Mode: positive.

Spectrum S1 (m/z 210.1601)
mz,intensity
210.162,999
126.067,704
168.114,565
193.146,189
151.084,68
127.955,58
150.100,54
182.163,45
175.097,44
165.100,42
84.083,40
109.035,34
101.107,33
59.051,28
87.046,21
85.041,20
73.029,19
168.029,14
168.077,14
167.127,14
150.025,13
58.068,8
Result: Losses from the precursor: C3H6 to 168.114. Tentative formulas, best first: C11H20N3O+ 0.18. It comes off at 2.8 min.

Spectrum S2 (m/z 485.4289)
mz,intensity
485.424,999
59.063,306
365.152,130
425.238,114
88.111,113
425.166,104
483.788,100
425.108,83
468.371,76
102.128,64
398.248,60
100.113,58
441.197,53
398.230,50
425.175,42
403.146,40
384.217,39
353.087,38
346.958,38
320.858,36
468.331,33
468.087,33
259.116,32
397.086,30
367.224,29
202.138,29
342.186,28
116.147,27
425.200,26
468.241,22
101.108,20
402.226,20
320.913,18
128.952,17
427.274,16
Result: Small ions: 102.128 C6H16N+, 101.108 C5H13N2+, 100.113 C6H14N+, 88.111 C5H14N+. It comes off at 16.5 min.

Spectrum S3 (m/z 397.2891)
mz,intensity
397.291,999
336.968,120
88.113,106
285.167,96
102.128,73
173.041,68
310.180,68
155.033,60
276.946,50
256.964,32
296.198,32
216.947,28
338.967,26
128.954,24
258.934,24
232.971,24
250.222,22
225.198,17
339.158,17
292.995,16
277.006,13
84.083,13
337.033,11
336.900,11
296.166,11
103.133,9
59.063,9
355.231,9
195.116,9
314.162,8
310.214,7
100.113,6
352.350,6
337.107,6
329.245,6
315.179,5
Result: Small ions: 102.128 C6H16N+, 100.113 C6H14N+, 88.113 C5H14N+. It comes off at 17.2 min.

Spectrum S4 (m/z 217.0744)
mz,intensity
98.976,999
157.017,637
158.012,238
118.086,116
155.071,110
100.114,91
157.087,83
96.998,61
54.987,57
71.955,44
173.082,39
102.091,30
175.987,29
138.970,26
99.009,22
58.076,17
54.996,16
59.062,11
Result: No confident match or formula. It comes off at 18.3 min.

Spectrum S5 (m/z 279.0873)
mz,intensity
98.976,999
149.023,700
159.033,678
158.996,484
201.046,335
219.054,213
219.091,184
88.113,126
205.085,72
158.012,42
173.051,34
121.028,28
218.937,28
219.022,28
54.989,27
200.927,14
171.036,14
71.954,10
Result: Likely metal adduct ion. Confidence 0.56. It comes off at 13.7 min.

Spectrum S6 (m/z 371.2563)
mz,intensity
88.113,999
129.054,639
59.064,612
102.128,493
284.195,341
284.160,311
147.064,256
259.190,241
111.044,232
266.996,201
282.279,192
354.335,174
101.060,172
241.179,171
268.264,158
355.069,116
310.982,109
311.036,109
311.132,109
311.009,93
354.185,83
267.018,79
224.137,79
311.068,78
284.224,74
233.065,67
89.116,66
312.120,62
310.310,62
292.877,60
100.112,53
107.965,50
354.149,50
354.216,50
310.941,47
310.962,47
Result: Small ions: 102.128 C6H16N+, 100.112 C6H14N+, 88.113 C5H14N+. It comes off at 13.9 min.

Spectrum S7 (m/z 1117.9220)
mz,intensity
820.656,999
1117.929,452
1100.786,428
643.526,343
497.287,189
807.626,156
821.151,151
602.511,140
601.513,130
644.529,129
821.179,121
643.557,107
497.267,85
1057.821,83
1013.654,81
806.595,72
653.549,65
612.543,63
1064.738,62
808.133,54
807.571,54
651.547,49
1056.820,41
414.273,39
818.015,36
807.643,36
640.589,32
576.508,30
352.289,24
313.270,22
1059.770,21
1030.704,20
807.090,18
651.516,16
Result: Tentative composition C67H126N2O8P+. It comes off at 8.0 min.

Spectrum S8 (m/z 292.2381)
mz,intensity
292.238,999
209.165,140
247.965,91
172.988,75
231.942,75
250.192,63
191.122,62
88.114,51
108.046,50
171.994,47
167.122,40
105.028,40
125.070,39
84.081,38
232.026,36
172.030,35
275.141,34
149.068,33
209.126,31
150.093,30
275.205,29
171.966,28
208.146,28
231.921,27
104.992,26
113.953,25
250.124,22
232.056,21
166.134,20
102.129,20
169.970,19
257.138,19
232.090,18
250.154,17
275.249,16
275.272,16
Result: Losses from the precursor: C3H6 to 250.192. Small ions: 102.129 C6H16N+, 84.081 C5H10N+. Commonly read as 84.081 (lysine or pipecolate immonium), though other structures fit. It comes off at 12.9 min.

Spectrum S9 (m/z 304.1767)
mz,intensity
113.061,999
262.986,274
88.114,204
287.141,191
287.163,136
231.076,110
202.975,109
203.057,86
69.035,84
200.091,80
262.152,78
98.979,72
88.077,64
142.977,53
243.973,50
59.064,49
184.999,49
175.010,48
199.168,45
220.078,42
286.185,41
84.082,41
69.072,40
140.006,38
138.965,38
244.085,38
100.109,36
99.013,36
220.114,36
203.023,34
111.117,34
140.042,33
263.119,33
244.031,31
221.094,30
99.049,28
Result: Tentative composition C14H26NO6+. The call may need more than this one scan. It comes off at 18.4 min.

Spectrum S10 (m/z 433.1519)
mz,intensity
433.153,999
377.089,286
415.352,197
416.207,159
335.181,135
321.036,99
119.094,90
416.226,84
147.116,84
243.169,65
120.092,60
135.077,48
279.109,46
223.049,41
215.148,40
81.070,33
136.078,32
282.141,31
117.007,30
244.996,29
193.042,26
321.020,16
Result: Losses from the precursor: C4H8 to 377.089. Small ions: 81.070 C6H9+. It comes off at 3.0 min.

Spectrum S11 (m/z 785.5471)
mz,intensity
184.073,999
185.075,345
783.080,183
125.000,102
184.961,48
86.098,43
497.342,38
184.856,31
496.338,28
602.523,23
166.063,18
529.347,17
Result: Tentative composition C42H78N2O9P+. Confidence 0.77. It comes off at 6.4 min.
Peak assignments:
  125.000 C2H6O4P+
  184.073 C5H15NO4P+

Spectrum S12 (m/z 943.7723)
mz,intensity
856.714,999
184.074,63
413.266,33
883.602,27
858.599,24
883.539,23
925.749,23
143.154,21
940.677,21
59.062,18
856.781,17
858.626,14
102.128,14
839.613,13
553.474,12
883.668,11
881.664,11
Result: Tentative composition C57H103N2O8+. This ion alone may not settle the call. It comes off at 8.7 min.

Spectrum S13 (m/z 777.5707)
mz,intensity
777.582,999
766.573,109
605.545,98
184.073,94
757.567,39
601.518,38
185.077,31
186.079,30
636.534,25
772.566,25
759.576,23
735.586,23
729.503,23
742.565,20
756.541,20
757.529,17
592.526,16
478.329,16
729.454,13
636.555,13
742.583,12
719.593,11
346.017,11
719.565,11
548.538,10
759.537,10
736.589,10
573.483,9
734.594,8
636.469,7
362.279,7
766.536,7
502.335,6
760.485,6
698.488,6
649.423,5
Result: Losses from the precursor: HF to 757.567, C2H8NO4P to 636.555. It comes off at 6.5 min.

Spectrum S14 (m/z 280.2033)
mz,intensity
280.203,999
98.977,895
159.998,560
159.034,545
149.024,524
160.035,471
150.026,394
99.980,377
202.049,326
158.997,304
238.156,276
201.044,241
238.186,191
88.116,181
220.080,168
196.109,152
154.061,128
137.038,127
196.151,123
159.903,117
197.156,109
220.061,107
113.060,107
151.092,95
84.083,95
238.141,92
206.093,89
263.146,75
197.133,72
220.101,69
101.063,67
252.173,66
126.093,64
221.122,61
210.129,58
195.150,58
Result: Losses from the precursor: C3H6 to 238.156. Small ions: 154.061 C6H8N3O2+, 113.060 C6H9O2+. It comes off at 9.0 min.

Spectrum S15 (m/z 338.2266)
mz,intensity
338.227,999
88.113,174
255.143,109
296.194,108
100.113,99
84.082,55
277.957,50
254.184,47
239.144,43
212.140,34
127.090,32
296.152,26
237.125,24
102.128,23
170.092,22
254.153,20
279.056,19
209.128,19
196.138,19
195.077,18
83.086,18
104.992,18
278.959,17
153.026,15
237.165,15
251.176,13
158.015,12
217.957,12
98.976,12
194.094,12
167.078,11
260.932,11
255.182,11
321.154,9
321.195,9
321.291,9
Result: Small ions: 102.128 C6H16N+, 100.113 C6H14N+, 88.113 C5H14N+, 84.082 C5H10N+, 83.086 C6H11+. Commonly read as 84.082 (lysine or pipecolate immonium), though other structures fit. It comes off at 15.0 min.

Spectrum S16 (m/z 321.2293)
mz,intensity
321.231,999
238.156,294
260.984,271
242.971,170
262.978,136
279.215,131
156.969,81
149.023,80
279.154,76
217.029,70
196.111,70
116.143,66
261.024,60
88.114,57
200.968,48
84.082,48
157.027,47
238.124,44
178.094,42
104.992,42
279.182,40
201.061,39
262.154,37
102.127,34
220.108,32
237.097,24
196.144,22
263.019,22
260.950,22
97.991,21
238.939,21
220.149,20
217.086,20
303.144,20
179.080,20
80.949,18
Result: Losses from the precursor: C3H6 to 279.182. Small ions: 116.143 C7H18N+, 102.127 C6H16N+, 84.082 C5H10N+. Commonly read as 84.082 (lysine or pipecolate immonium), though other structures fit. It comes off at 11.9 min.

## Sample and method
Organism: Homo sapiens
Material: plasma
Treatment: rest
Clinical group: scleroderma, low risk of PAH
Method: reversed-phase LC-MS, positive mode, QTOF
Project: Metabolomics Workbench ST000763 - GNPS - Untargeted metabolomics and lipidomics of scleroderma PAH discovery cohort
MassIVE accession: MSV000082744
